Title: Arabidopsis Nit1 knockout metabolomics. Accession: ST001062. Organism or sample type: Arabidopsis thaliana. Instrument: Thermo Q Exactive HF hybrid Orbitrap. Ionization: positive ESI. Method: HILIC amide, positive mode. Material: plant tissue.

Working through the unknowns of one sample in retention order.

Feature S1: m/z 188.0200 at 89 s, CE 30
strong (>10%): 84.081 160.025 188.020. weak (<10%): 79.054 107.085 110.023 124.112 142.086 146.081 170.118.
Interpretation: Losses from the precursor: CO to 160.025. Candidate ion formulas, none certain: C7H10NOS2+, score 0.85. Top candidate: [M+H]+ of C7H9NOS2. Under C7H10NOS2+: peaks explained: 160.025 C6H10NS2+, 84.081 C5H10N+. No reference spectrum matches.

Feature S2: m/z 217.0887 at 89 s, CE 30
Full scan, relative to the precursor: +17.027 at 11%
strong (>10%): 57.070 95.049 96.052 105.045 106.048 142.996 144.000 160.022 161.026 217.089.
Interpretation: Likely magnesium adduct ion: MgC4H16N3O4Na+.

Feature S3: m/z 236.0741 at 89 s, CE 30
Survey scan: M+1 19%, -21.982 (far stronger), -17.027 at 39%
strong (>10%): 141.001 [C6H5O2S+ (C6H9N lost)] 190.099 [C12H14O2+•] 219.048 [C12H11O2S+ (NH3 lost)]. weak (<10%): 63.909 98.867 153.032.
Interpretation: Tentative composition C12H14NO2S+.

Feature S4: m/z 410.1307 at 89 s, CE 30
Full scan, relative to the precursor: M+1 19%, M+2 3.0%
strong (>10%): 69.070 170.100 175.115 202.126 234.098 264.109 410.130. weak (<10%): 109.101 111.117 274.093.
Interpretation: Losses from the precursor: C6H8O6 to 234.098. By mass alone: 111.117 C8H15+, 109.101 C8H13+, 69.070 C5H9+. Candidate ion formulas, none certain: C16H28NO7S2+, score 0.11. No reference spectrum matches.

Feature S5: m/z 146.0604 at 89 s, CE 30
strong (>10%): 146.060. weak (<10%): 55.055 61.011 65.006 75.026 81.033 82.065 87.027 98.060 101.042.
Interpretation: Tentative composition C9H8NO+. The spectrum may be mixed.

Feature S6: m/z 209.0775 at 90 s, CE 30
strong (>10%): 72.081 [C4H10N+] 114.037 [C5H8NS+ (C2H9NOS lost)] 145.080 [C6H13N2S+ (CH4OS lost)] 150.055 178.036 [C6H12NOS2+ (CH5N lost)]. weak (<10%): 70.065 [C4H8N+] 119.052 [C5H11OS+ (C2H6N2S lost)] 136.079 [C5H14NOS+ (C2H3NS lost)] 149.060 209.076 [precursor].
Interpretation: Ion C7H17N2OS2+, likely [M+H]+ of C7H16N2OS2; structure open. Likely class: Thioureas.

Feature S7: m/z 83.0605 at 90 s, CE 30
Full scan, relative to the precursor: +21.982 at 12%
strong (>10%): 83.060 [precursor]. weak (<10%): 55.055 56.050 [C3H6N+ (HCN lost)].
Interpretation: Ion C4H7N2+, likely [M+H]+ of C4H6N2; structure open.
Structure candidates for C4H6N2 [M+H]+, most likely first: Fomepizole, Cc1cn[nH]c1: 0.09; 4-methylimidazole, Cc1cnc[nH]1: 0.05; N-methylpyrazole, Cn1cccn1: 0.04; 5-methyl-1H-pyrazole, Cc1ccn[nH]1: 0.03; 1-Methylimidazole, Cn1ccnc1: 0.03; other: 0.76

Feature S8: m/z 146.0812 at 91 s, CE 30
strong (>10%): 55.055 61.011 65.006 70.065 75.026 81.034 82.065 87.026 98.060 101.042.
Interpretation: The ion is C6H12NO3+. The spectrum may be mixed.

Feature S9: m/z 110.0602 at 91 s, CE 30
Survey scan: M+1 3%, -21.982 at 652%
strong (>10%): 110.060 [precursor]. weak (<10%): 80.943 82.065 [C5H8N+ (CO lost)] 92.050 [C6H6N+ (H2O lost)] 99.996.
Interpretation: Ion C6H8NO+, likely [M+H]+ of C6H7NO; structure open.
Structure candidates for C6H7NO [M+H]+, most likely first: 3-Hydroxy-2-methylpyridine, Cc1ncccc1O: 0.30; Cn1cccc1C=O: 0.09; other: 0.61

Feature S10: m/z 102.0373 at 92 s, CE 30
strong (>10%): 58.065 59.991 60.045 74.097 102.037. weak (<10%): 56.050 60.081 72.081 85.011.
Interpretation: Ion C4H8NS+, likely [M+H]+ of C4H7NS; structure open. The spectrum may be mixed.

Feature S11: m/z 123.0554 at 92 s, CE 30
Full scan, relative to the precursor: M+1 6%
strong (>10%): 80.050 [C5H6N+ (HNCO lost)] 123.055 [precursor]. weak (<10%): 96.044 [C5H6NO+ (HCN lost)] 106.029 [C6H4NO+ (NH3 lost)].
Interpretation: [M+H]+ of C6H6N2O; probably Nicotinamide, NC(=O)c1cccnc1 or a near isomer. Likely class: Pyridines and derivatives.
Structure candidates for C6H6N2O [M+H]+, most likely first: Nicotinamide, NC(=O)c1cccnc1: 0.44; other: 0.56

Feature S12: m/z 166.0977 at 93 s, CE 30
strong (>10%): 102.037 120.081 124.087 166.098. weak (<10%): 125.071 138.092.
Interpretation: Ion C8H12N3O+, likely [M+H]+ of C8H11N3O; structure open. The spectrum may be mixed.

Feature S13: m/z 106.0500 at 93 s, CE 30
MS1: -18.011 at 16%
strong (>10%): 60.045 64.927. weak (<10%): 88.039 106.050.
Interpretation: Ion C3H8NO3+, likely [M+H]+ of C3H7NO3; structure open. Much of the strong signal is not assigned to this ion.

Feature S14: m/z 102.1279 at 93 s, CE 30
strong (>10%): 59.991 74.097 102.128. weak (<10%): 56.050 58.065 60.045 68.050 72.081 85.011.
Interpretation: The ion is C6H16N+. The spectrum may be mixed.

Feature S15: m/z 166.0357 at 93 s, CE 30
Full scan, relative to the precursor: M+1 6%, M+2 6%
strong (>10%): 102.037 [C4H8NS+ (CH4OS lost)] 120.081 124.087. weak (<10%): 125.071.
Interpretation: Tentative composition C5H12NOS2+.
Structure candidates for C5H11NOS2 [M+H]+, most likely first: 4-methylsulfinylbutanethioamide, CS(=O)CCCC(N)=S: 0.19; N-[3-[(R)-methylsulfinyl]propyl]methanethioamide, CS(=O)CCCNC=S: 0.04; CCCNC(=S)[S+](C)[O-] (in silico): 0.03; other: 0.74

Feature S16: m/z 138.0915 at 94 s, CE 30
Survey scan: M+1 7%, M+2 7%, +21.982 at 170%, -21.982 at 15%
strong (>10%): 121.089 [C8H11N+•] 138.091 [precursor]. weak (<10%): 57.904 92.115 110.061 [C6H8NO+ (C2H4 lost)].
Interpretation: Ion C8H12NO+, likely [M+H]+ of C8H11NO; structure open.
Structure candidates for C8H11NO [M+H]+, most likely first: 6-ethyl-2-nitrosocyclohexa-1,3-diene, CCC1C=C(N=O)C=CC1: 0.08; 3,4,5-trimethyl-1-oxidopyridin-1-ium, Cc1c[n+]([O-])cc(C)c1C: 0.05; p-phenetidine, CCOc1ccc(N)cc1: 0.03; other: 0.84

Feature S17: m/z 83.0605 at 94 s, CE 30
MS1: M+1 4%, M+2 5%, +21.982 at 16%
strong (>10%): 83.060 [precursor]. weak (<10%): 55.055 56.050 [C3H6N+ (HCN lost)].
Interpretation: Ion C4H7N2+, likely [M+H]+ of C4H6N2; structure open.
Structure candidates for C4H6N2 [M+H]+, most likely first: Fomepizole, Cc1cn[nH]c1: 0.09; 4-methylimidazole, Cc1cnc[nH]1: 0.05; N-methylpyrazole, Cn1cccn1: 0.04; 5-methyl-1H-pyrazole, Cc1ccn[nH]1: 0.03; 1-Methylimidazole, Cn1ccnc1: 0.03; other: 0.76

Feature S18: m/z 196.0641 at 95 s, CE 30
strong (>10%): 81.070 [C6H9+] 84.044 [C4H6NO+] 95.086 196.064 [precursor].
Interpretation: Tentative composition C6H14NO4S+. This scan alone may not settle the call. The spectrum may be mixed.

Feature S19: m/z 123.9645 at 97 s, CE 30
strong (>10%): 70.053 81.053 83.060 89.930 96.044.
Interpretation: No formula scored well. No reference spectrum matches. The spectrum may be mixed.

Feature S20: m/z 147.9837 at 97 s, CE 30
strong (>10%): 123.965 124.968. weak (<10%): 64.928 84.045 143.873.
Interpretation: Likely inorganic or metal-containing ion.

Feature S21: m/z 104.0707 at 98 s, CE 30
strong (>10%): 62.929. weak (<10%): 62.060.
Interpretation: Tentative composition C4H10NO2+. This ion alone may not settle the call. Much of the strong signal is not assigned to this ion. The spectrum may be mixed.

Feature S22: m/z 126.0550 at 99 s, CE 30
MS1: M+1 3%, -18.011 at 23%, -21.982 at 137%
strong (>10%): 108.045 [C6H6NO+ (H2O lost)] 126.055 [precursor]. weak (<10%): 51.081 80.050 98.060 [C5H8NO+ (CO lost)].
Interpretation: Ion C6H8NO2+, likely [M+H]+ of C6H7NO2; structure open.

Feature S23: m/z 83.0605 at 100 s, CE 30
strong (>10%): 83.060 [precursor]. weak (<10%): 55.055 56.050 [C3H6N+ (HCN lost)].
Interpretation: Ion C4H7N2+, likely [M+H]+ of C4H6N2; structure open. This scan alone may not settle the call.
Structure candidates for C4H6N2 [M+H]+, most likely first: Fomepizole, Cc1cn[nH]c1: 0.31; 1-Methylimidazole, Cn1ccnc1: 0.03; 4-methylimidazole, Cc1cnc[nH]1: 0.03; other: 0.63

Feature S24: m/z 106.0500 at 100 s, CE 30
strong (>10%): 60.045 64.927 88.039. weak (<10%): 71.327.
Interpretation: Ion C3H8NO3+, likely [M+H]+ of C3H7NO3; structure open. Much of the strong signal is not assigned to this ion.

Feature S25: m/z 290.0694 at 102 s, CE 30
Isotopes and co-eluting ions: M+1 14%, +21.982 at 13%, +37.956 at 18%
strong (>10%): 85.029 [C4H5O2+] 172.061 [C7H10NO4+] 180.066 [C9H10NO3+] 186.076 [C8H12NO4+] 198.076 [C9H12NO4+ (C2H4O2S lost)] 216.033 [C8H10NO4S+ (C3H6O2 lost)] 226.053 [C10H12NO3S+ (CH2O2 + H2O lost)] 244.064 [C10H14NO4S+ (CH2O2 lost)] 272.059 [C11H14NO5S+ (H2O lost)] 290.069 [precursor].
Interpretation: Ion C11H16NO6S+, likely [M+H]+ of C11H15NO6S; structure open. Likely class: Carboxylic acids and derivatives.

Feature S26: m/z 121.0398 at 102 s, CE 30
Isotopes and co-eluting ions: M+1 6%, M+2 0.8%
strong (>10%): 93.045 [C5H5N2+ (CO lost)] 121.040 [precursor]. weak (<10%): 66.034 [C4H4N+ (C2HNO lost)].
Interpretation: The ion is C6H5N2O+.
Structure candidates for C6H4N2O [M+H]+, most likely first: 2-formylpyrrole-1-carbonitrile, N#Cn1cccc1C=O: 0.04; pyrrolo[1,2-a]imidazol-5-one, O=C1C=Cc2nccn21: 0.04; 5-formyl-1H-pyrrole-2-carbonitrile, N#Cc1ccc(C=O)[nH]1: 0.04; other: 0.88

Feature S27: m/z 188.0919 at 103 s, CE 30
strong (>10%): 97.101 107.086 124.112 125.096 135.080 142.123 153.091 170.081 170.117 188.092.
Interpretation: [M+H]+ of C8H13NO4; best candidate, uncertain: 4-morpholin-4-yl-4-oxobutanoic acid, O=C(O)CCC(=O)N1CCOCC1. The spectrum may be mixed.

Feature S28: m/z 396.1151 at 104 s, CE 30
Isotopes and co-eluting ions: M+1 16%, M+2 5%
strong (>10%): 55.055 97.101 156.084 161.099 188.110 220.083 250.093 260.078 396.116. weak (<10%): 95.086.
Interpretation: Losses from the precursor: C6H8O6 to 220.083. By mass alone: 97.101 C7H13+, 95.086 C7H11+, 55.055 C4H7+. Candidate ion formulas, none certain: C15H26NO7S2+, score 0.10. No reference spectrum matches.

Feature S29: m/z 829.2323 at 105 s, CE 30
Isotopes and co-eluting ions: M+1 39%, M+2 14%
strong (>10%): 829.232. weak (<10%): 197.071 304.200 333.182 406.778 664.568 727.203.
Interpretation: The ion is C38H46KO18+. This ion alone may not settle the call.

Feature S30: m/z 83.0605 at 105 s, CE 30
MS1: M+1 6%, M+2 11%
strong (>10%): 83.060 [precursor]. weak (<10%): 55.055 56.050 [C3H6N+ (HCN lost)].
Interpretation: Ion C4H7N2+, likely [M+H]+ of C4H6N2; structure open.
Structure candidates for C4H6N2 [M+H]+, most likely first: Fomepizole, Cc1cn[nH]c1: 0.09; 4-methylimidazole, Cc1cnc[nH]1: 0.05; N-methylpyrazole, Cn1cccn1: 0.04; 5-methyl-1H-pyrazole, Cc1ccn[nH]1: 0.03; 1-Methylimidazole, Cn1ccnc1: 0.03; other: 0.76
